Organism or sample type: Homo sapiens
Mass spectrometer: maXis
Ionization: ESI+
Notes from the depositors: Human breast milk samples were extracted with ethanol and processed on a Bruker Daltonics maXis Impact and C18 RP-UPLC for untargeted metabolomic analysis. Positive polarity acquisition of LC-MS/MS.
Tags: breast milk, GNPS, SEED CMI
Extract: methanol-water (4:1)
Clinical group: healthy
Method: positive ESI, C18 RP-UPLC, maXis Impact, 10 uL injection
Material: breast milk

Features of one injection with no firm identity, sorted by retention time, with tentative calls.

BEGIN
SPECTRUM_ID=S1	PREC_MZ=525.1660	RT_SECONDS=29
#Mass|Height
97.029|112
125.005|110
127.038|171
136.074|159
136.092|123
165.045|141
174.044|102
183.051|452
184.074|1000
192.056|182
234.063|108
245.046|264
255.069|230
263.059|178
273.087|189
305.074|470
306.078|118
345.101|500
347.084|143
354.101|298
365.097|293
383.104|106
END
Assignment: Neutral losses: C6H12O6 to 345.101. By mass alone: 97.029 C5H5O2+. No formula scored well. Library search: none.

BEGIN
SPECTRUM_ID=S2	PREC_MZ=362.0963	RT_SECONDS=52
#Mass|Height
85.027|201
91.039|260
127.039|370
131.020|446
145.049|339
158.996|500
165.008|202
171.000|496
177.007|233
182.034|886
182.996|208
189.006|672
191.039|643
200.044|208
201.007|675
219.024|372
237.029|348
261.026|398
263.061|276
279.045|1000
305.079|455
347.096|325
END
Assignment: Neutral losses: C6H10O5 to 200.044, C6H12O6 to 182.034. By mass alone: 91.039 C3H7O3+. No formula scored well. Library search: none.

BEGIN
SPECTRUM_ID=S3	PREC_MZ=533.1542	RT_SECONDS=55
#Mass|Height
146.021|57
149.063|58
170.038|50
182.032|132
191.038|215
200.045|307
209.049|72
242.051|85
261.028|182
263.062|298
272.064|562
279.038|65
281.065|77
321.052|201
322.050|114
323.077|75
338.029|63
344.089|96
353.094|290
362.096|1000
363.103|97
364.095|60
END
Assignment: Ranked ion formulas (unconfirmed): C20H29N4O11S+, score 0.14. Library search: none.

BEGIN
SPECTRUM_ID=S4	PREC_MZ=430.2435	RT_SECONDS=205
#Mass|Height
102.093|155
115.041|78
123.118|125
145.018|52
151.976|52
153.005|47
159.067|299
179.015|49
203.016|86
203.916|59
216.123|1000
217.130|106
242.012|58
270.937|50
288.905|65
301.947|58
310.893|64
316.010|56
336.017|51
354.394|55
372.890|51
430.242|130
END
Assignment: Best ion formula, uncertain: C21H36NO8+. This scan alone may not settle the call. (p = 0.80).
Assigned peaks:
  430.242 C21H36NO8+ precursor
  216.123 C10H18NO4+
  123.118 C9H15+

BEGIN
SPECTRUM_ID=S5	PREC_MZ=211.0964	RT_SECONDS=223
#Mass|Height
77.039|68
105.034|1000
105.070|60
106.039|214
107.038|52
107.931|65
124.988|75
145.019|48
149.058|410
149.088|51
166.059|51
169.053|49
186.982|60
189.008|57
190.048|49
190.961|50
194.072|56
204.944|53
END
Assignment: Likely 2-(2-Hydroxyethoxy)ethyl benzoate, O=C(OCCOCCO)c1ccccc1 (C11H14O4, [M+H]+). Likely class: Benzene and substituted derivatives. This scan alone may not settle the call. (p = 0.71).
Candidates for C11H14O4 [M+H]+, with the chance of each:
  2-(2-Hydroxyethoxy)ethyl benzoate, O=C(OCCOCCO)c1ccccc1 0.71
  not listed 0.29
Assigned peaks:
  105.070 C8H9+
  105.034 C7H5O+ benzoyl
  77.039 C6H5+ phenyl

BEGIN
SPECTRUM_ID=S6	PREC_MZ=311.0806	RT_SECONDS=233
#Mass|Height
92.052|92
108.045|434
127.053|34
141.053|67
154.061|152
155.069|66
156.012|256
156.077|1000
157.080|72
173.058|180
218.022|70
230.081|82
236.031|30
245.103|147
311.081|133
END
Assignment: Likely Sulfadimethoxine, COc1cc(NS(=O)(=O)c2ccc(N)cc2)nc(OC)n1 (C12H14N4O4S, [M+H]+). Likely class: Benzene and substituted derivatives. (p = 0.78).
Candidates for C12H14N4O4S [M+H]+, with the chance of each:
  Sulfadimethoxine, COc1cc(NS(=O)(=O)c2ccc(N)cc2)nc(OC)n1 0.78
  sulphamoprine, COc1cc(OC)nc(NS(=O)(=O)c2ccc(N)cc2)n1 0.09
  Sulfadoxine, COc1ncnc(NS(=O)(=O)c2ccc(N)cc2)c1OC 0.05
  not listed 0.08
Assigned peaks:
  311.081 C12H15N4O4S+ precursor
  245.103 C12H13N4O2+ (loss of H2O2S)
  218.022 C6H8N3O4S+ (*S(=O)(=O)Nc1cc(OC)nc(OC)n1)
  173.058 C9H7N3O+•
  156.077 C6H10N3O2+ (*Nc1cc(OC)nc(OC)n1)
  156.012 C6H6NO2S+ (*S(=O)(=O)c1ccc(N)cc1)
  154.061 C6H8N3O2+ (*Nc1cc(OC)nc(OC)n1)
  108.045 C6H6NO+

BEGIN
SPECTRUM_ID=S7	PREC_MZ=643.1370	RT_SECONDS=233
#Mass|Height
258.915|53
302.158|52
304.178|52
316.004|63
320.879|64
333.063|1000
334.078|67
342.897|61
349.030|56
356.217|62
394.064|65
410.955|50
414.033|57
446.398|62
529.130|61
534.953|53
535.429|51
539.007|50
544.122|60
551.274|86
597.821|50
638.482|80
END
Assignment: Composition C24H28N8NaO8S2+; not identified further. This scan alone may not settle the call. (p = 0.96)

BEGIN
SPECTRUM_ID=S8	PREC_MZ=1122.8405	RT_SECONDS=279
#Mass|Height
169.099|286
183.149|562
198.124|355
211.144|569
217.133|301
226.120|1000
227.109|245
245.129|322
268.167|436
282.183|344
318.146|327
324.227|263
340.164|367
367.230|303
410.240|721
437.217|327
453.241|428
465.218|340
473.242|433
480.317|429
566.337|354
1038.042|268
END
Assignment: No formula scored well. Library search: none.

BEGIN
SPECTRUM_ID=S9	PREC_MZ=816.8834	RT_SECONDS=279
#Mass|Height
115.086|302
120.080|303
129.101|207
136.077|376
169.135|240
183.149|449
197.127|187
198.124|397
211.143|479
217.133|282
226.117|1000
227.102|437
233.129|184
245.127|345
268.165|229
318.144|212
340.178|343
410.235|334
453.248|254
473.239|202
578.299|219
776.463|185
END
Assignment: By mass alone: 120.080 C8H10N+, 115.086 C5H11N2O+. Commonly read as 120.080 (phenylalanine immonium), though other structures fit. No formula scored well. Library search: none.

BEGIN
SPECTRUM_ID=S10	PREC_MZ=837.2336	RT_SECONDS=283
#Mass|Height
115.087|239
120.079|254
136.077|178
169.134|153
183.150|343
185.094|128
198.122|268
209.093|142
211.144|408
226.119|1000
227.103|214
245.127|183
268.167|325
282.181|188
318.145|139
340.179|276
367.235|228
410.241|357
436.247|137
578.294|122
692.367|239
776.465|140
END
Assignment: By mass alone: 169.134 C9H17N2O+, 115.087 C5H11N2O+. No formula scored well. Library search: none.

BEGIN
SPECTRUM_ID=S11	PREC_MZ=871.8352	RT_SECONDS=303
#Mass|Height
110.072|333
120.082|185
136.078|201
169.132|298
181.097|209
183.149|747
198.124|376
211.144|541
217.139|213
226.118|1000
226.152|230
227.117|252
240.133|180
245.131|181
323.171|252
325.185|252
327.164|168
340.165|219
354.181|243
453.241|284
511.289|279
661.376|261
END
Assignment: By mass alone: 120.082 C8H10N+. Commonly read as 120.082 (phenylalanine immonium), though other structures fit. No formula scored well. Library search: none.

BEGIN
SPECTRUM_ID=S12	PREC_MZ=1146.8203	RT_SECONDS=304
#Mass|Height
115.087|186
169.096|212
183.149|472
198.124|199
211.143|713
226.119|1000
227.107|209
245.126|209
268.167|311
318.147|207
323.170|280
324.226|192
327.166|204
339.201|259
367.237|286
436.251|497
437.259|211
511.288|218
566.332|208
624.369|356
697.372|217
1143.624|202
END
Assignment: By mass alone: 115.087 C5H11N2O+. No formula scored well. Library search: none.

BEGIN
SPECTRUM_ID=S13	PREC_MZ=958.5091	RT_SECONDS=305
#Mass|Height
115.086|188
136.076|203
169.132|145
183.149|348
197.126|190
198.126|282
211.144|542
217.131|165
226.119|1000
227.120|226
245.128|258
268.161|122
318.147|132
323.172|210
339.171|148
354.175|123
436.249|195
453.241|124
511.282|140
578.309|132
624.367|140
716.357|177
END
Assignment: By mass alone: 136.076 C8H10NO+, 115.086 C5H11N2O+. Commonly read as 136.076 (tyrosine immonium), though other structures fit. No formula scored well. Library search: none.

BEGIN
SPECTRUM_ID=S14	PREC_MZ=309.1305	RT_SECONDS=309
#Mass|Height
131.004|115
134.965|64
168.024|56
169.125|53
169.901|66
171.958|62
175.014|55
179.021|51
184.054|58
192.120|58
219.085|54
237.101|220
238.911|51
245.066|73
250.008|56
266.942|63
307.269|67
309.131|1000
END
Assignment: Best ion formula, uncertain: C14H22NaO6+. Another ion of the same compound would help confirm this.

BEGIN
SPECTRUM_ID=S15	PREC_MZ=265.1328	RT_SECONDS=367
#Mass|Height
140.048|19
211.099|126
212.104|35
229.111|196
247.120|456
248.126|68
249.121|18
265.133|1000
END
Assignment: Best ion formula, uncertain: C17H17N2O+. This scan alone may not settle the call.
